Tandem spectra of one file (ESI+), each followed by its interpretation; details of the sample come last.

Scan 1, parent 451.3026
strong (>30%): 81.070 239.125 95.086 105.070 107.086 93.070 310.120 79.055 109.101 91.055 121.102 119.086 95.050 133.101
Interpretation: By mass alone: 133.101 C10H13+, 121.102 C9H13+, 119.086 C9H11+, 109.101 C8H13+, 107.086 C8H11+, 105.070 C8H9+, 95.086 C7H11+, 93.070 C7H9+, 91.055 C7H7+, 81.070 C6H9+, 79.055 C6H7+. Elutes at 12.8 min.

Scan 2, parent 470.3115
strong (>30%): 193.122 [C12H17O2+] 389.232 309.242 [C19H33O3+] 81.071 [C6H9+] 277.216 [C18H29O2+] 109.029 [C6H5O2+] 105.070 [C8H9+] 147.117 [C11H15+] 93.070 [C7H9+] 107.086 [C8H11+] 109.102 [C8H13+] 97.102 [C7H13+] 95.086 [C7H11+] 79.055 [C6H7+]
Interpretation: Ion formula probably C25H44NO7+. (p = 0.81). Elutes at 12.9 min.

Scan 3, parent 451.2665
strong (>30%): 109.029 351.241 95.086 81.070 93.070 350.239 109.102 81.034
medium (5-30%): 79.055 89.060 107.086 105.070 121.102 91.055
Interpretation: By mass alone: 121.102 C9H13+, 109.102 C8H13+, 109.029 C6H5O2+, 107.086 C8H11+, 105.070 C8H9+, 95.086 C7H11+, 93.070 C7H9+, 91.055 C7H7+, 89.060 C4H9O2+, 81.070 C6H9+. Elutes at 13.5 min.

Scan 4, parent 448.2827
strong (>30%): 89.060 281.167 155.026 [C8H8ClO+] 305.115 [C14H22ClO5+] 133.086 448.277
medium (5-30%): 431.256 [C23H40ClO5+ loss of NH3] 71.086 [C5H11+] 325.193 85.102 [C6H13+] 169.041 [C9H10ClO+] 199.052 [C10H12ClO2+] 141.010 [C7H6ClO+] 91.055 [C7H7+]
Interpretation: Ion C23H43ClNO5+, likely [M+NH4]+ of C23H39ClO5; structure open. (p = 0.72). Elutes at 13.2 min.

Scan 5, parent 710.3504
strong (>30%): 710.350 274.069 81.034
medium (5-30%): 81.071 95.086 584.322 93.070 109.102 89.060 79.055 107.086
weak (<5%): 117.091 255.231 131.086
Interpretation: By mass alone: 131.086 C10H11+, 117.091 C6H13O2+, 109.102 C8H13+, 107.086 C8H11+, 95.086 C7H11+, 93.070 C7H9+, 89.060 C4H9O2+, 79.055 C6H7+. Elutes at 13.4 min.

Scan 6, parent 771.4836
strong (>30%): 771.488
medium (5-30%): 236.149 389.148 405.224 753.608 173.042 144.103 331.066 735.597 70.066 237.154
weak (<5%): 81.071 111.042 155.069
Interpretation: Not annotated. Elutes at 12.9 min.

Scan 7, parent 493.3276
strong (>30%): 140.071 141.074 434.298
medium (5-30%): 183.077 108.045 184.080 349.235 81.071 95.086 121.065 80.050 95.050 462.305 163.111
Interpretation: By mass alone: 140.071 C7H10NO2+, 121.065 C8H9O+, 108.045 C6H6NO+, 95.086 C7H11+, 95.050 C6H7O+, 81.071 C6H9+. Elutes at 13.0 min.

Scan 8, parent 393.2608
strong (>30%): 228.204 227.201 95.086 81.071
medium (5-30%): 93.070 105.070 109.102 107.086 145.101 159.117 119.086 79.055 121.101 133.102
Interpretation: By mass alone: 159.117 C12H15+, 145.101 C11H13+, 133.102 C10H13+, 121.101 C9H13+, 119.086 C9H11+, 109.102 C8H13+, 107.086 C8H11+, 105.070 C8H9+, 95.086 C7H11+, 93.070 C7H9+. Elutes at 12.8 min.

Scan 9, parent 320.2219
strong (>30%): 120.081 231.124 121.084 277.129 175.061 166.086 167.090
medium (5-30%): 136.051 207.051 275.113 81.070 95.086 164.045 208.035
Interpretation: Ion C19H30NO3+, likely [M+H]+ of C19H29NO3; structure open. Elutes at 13.1 min.

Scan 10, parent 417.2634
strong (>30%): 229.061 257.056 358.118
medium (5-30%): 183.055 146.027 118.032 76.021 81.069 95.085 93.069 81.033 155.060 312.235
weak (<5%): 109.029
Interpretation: Ion C25H37O5+, likely [M+H]+ of C25H36O5; structure open. Much of the strong signal is not assigned to this ion. Elutes at 13.1 min.

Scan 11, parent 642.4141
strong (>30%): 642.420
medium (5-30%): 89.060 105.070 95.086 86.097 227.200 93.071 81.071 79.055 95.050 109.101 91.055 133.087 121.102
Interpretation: By mass alone: 133.087 C6H13O3+, 121.102 C9H13+, 109.101 C8H13+, 105.070 C8H9+, 95.086 C7H11+, 95.050 C6H7O+, 93.071 C7H9+, 91.055 C7H7+, 89.060 C4H9O2+, 86.097 C5H12N+, 81.071 C6H9+. Elutes at 12.9 min.

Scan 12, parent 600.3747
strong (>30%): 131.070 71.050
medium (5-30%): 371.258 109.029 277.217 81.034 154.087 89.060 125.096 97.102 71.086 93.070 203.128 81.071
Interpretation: By mass alone: 154.087 C8H12NO2+, 131.070 C6H11O3+, 125.096 C8H13O+, 109.029 C6H5O2+, 97.102 C7H13+, 93.070 C7H9+, 89.060 C4H9O2+, 81.071 C6H9+. Elutes at 12.8 min.

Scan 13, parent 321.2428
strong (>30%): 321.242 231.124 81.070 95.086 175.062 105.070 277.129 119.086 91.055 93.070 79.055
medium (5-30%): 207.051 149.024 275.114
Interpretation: By mass alone: 119.086 C9H11+, 105.070 C8H9+, 95.086 C7H11+, 93.070 C7H9+, 91.055 C7H7+, 81.070 C6H9+, 79.055 C6H7+. Elutes at 13.6 min.

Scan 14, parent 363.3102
strong (>30%): 89.060 133.086
medium (5-30%): 71.086 [C5H11+] 85.102 [C6H13+] 195.123 [C8H19O5+] 107.071 [C4H11O3+] 177.112 151.097 [C6H15O4+]
Interpretation: Likely 3,6,9,12-Tetraoxatetracosan-1-ol, CCCCCCCCCCCCOCCOCCOCCOCCO or a close isomer (C20H42O5, [M+H]+). (p = 0.87). Elutes at 13.4 min.
Candidates for C20H42O5 [M+H]+, with the chance of each: 0.87 3,6,9,12-Tetraoxatetracosan-1-ol, CCCCCCCCCCCCOCCOCCOCCOCCO | 0.13 other

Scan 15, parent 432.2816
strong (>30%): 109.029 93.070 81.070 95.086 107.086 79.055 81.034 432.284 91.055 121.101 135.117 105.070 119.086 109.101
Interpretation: By mass alone: 135.117 C10H15+, 121.101 C9H13+, 119.086 C9H11+, 109.101 C8H13+, 109.029 C6H5O2+, 107.086 C8H11+, 105.070 C8H9+, 95.086 C7H11+, 93.070 C7H9+, 91.055 C7H7+, 81.070 C6H9+, 81.034 C5H5O+. Elutes at 13.3 min.

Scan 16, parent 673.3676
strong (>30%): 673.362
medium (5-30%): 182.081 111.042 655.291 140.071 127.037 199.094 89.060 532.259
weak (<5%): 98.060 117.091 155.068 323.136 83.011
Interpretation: By mass alone: 140.071 C7H10NO2+, 117.091 C6H13O2+, 98.060 C5H8NO+, 89.060 C4H9O2+. Elutes at 13.1 min.

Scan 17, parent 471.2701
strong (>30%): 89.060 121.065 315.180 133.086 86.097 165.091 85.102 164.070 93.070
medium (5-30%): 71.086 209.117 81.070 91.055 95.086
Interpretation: Formula candidates: C23H39N2O8+, score 0.62. If C23H39N2O8+: peaks explained: 315.180 C16H27O6+, 209.117 C12H17O3+, 165.091 C10H13O2+, 164.070 C9H10NO2+, 133.086 C6H13O3+, 121.065 C8H9O+, 95.086 C7H11+, 93.070 C7H9+, 91.055 C7H7+, 89.060 C4H9O2+, 86.097 C5H12N+, 85.102 C6H13+, 81.070 C6H9+, 71.086 C5H11+. Elutes at 13.3 min.

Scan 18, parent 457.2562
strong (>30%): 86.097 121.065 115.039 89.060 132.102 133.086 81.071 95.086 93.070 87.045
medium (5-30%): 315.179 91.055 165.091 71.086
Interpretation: By mass alone: 133.086 C6H13O3+, 132.102 C6H14NO2+, 121.065 C8H9O+, 115.039 C5H7O3+, 95.086 C7H11+, 93.070 C7H9+, 91.055 C7H7+, 89.060 C4H9O2+, 87.045 C4H7O2+, 86.097 C5H12N+, 81.071 C6H9+, 71.086 C5H11+. Elutes at 13.2 min.

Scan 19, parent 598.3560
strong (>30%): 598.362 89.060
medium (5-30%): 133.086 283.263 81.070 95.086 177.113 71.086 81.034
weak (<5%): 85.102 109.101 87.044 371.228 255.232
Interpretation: By mass alone: 133.086 C6H13O3+, 109.101 C8H13+, 95.086 C7H11+, 89.060 C4H9O2+, 87.044 C4H7O2+, 81.070 C6H9+, 81.034 C5H5O+. Formula candidates: C29H53NNaO10+, score 0.26. Elutes at 13.5 min.

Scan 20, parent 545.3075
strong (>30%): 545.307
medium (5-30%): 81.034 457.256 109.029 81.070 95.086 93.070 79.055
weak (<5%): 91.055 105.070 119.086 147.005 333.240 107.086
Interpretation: By mass alone: 119.086 C9H11+, 109.029 C6H5O2+, 107.086 C8H11+, 105.070 C8H9+, 95.086 C7H11+, 93.070 C7H9+, 91.055 C7H7+, 81.070 C6H9+, 81.034 C5H5O+, 79.055 C6H7+. Formula candidates: C27H49N2O5S2+, score 0.21; C26H45N2O10+, score 0.16. Elutes at 13.3 min.

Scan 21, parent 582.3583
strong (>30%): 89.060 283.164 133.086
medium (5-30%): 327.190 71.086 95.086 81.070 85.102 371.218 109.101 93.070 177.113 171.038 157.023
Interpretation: By mass alone: 133.086 C6H13O3+, 109.101 C8H13+, 95.086 C7H11+, 93.070 C7H9+, 89.060 C4H9O2+, 85.102 C6H13+, 81.070 C6H9+. Elutes at 13.2 min.

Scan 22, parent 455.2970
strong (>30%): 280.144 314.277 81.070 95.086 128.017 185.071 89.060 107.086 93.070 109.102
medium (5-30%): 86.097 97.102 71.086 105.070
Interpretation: By mass alone: 109.102 C8H13+, 107.086 C8H11+, 105.070 C8H9+, 97.102 C7H13+, 95.086 C7H11+, 93.070 C7H9+, 89.060 C4H9O2+, 86.097 C5H12N+, 81.070 C6H9+. Elutes at 12.8 min.

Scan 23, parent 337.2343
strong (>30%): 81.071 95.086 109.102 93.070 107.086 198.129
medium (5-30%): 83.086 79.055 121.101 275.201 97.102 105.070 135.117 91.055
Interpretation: By mass alone: 135.117 C10H15+, 121.101 C9H13+, 109.102 C8H13+, 107.086 C8H11+, 105.070 C8H9+, 97.102 C7H13+, 95.086 C7H11+, 93.070 C7H9+, 91.055 C7H7+, 83.086 C6H11+, 81.071 C6H9+. Elutes at 12.8 min.

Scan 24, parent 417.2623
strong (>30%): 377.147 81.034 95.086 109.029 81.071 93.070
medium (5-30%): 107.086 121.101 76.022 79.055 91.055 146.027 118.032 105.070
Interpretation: By mass alone: 121.101 C9H13+, 109.029 C6H5O2+, 107.086 C8H11+, 105.070 C8H9+, 95.086 C7H11+, 93.070 C7H9+, 91.055 C7H7+, 81.034 C5H5O+. Elutes at 13.5 min.

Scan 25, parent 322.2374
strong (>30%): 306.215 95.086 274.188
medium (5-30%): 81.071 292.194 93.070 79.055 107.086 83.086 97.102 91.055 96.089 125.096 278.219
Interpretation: The ion is C19H32NO3+. Elutes at 12.9 min.

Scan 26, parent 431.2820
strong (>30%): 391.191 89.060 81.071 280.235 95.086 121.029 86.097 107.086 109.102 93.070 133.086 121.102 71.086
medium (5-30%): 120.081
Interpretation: By mass alone: 133.086 C6H13O3+, 121.102 C9H13+, 120.081 C8H10N+, 109.102 C8H13+, 107.086 C8H11+, 95.086 C7H11+, 93.070 C7H9+, 89.060 C4H9O2+, 81.071 C6H9+. Elutes at 13.1 min.

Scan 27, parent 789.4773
strong (>30%): 89.060 133.086
medium (5-30%): 87.045 [C4H7O2+] 71.086 [C5H11+] 85.102 [C6H13+] 177.112 117.091 [C6H13O2+]
weak (<5%): 73.065 [C4H9O+] 184.074
Interpretation: Ion formula probably C42H70NaO12+. This ion alone may not settle the call. (p = 0.62). Elutes at 13.3 min.

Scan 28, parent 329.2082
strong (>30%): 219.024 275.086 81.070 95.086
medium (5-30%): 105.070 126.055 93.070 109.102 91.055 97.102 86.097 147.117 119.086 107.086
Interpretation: By mass alone: 126.055 C6H8NO2+, 119.086 C9H11+, 109.102 C8H13+, 107.086 C8H11+, 105.070 C8H9+, 97.102 C7H13+, 95.086 C7H11+, 93.070 C7H9+, 91.055 C7H7+, 86.097 C5H12N+, 81.070 C6H9+. Elutes at 12.8 min.

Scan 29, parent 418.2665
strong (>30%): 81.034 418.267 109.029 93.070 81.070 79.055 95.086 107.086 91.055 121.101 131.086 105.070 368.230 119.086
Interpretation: By mass alone: 131.086 C10H11+, 121.101 C9H13+, 119.086 C9H11+, 109.029 C6H5O2+, 107.086 C8H11+, 105.070 C8H9+, 95.086 C7H11+, 93.070 C7H9+, 91.055 C7H7+, 81.070 C6H9+, 81.034 C5H5O+, 79.055 C6H7+. Elutes at 12.9 min.

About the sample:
MS platform: Q Exactive
Run type: medium control
Extract: methanol
Data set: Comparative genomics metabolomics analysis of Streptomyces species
